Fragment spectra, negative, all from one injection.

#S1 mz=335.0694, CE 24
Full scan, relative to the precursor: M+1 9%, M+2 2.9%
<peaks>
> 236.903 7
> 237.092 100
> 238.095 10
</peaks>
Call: Neutral losses: H3PO4 to 237.092. Formula candidates: C10H17N4O5P2-, score 0.15. Retention time: 61 s.

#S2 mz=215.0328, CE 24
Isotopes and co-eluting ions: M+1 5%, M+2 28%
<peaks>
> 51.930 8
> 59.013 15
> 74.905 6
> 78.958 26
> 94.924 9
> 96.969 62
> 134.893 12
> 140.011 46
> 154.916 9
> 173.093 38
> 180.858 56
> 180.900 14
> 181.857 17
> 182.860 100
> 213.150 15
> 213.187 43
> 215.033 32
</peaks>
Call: Reads as inorganic or metal-containing ion. Confidence 0.65. Retention time: 62 s.

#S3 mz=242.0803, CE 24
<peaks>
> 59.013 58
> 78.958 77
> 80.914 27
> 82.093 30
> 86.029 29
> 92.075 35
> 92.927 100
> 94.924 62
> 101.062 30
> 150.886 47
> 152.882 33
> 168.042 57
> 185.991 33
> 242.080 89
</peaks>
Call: The ion is C7H17NO6P-. This scan alone may not settle the call. The spectrum may be mixed. Retention time: 62 s.

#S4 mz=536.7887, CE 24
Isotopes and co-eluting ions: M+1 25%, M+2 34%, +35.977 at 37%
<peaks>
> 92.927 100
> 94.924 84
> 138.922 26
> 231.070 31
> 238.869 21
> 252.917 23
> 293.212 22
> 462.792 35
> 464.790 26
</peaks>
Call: Reads as inorganic or metal-containing ion. Confidence 0.65. Retention time: 63 s.

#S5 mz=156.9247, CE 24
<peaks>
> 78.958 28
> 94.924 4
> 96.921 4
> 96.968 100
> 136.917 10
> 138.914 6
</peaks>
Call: Reads as inorganic or metal-containing ion. Confidence 0.80. Retention time: 63 s.

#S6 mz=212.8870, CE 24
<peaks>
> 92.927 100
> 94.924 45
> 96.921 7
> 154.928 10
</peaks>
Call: Reads as inorganic or metal-containing ion. Confidence 0.80. Retention time: 63 s.

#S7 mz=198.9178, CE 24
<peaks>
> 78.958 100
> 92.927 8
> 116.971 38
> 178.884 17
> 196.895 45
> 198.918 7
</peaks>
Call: Reads as inorganic or metal-containing ion. Confidence 0.80. Retention time: 63 s.

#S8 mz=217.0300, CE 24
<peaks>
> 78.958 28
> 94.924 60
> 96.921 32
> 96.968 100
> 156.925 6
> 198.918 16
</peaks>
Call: Reads as inorganic or metal-containing ion. Confidence 0.80. The spectrum may be mixed. Retention time: 63 s.

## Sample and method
Source: Homo sapiens
MS platform: Thermo Q Exactive Orbitrap
Strain: mobilized peripheral blood CD34+ cells
Material: cultured cells
Sample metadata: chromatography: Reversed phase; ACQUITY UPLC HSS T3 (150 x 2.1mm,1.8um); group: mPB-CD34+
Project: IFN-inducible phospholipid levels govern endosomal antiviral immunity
